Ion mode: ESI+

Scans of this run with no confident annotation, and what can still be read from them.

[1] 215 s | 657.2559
107.0508 <27>
133.0634 <31>
133.0844 <21>
142.0258 <27>
149.0588 <33>
155.0689 <22>
156.0725 <21>
157.0677 <23>
177.1151 <26>
181.0489 <999> [C9H9O4+]
182.0517 <151>
183.0531 <25>
188.1091 <22>
191.1050 <23>
199.0606 <68>
215.1263 <29>
297.1482 <24>
307.0830 <30>
321.1539 <45> [C14H25O8+]
325.0881 <39>
339.1524 <34>
343.1004 <327> [C15H19O9+]
344.1110 <39>
641.3052 <23>
655.3221 <29>
Interpretation: Tentative composition C34H41O13+. Estimated probability 0.83.

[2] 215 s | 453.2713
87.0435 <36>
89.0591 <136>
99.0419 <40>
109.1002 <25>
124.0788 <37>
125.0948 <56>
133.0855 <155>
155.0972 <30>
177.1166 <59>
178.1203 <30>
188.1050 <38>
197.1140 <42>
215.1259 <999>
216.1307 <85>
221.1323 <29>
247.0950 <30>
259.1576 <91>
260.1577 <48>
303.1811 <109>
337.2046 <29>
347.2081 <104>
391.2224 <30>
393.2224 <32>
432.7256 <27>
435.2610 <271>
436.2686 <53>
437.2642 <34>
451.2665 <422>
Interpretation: Tentative composition C21H41O10+. A better scan would help confirm this.

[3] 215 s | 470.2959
80.0531 <73>
87.0436 <47> [C4H7O2+]
89.0608 <118>
124.0797 <99>
133.0866 <287> [C6H13O3+]
144.0752 <99>
155.1022 <71>
163.0735 <73>
166.0885 <115>
177.1111 <122> [C8H17O4+]
188.1024 <166>
199.1242 <43>
215.1267 <999> [C11H19O4+]
216.1273 <124>
239.1489 <46> [C10H23O6+]
259.1501 <64>
265.1585 <58>
299.1048 <46>
303.1819 <88>
347.2116 <42>
351.1750 <51>
435.2569 <522> [C21H39O9+ (H2O + NH3 lost)]
453.2720 <321>
454.2887 <43>
467.2566 <299>
467.9115 <59>
468.2689 <80>
470.2992 <197> [precursor]
Interpretation: Likely formula C21H40O10 ([M+NH4]+, ion C21H44NO10+). A better scan would help confirm this. Estimated probability 0.90.
Possible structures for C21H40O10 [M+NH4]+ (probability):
- O=C(O)CCCCCCCC(=O)OCCOCCOCCOCCOCCOCCO (in silico) (14%)
- not listed (86%)
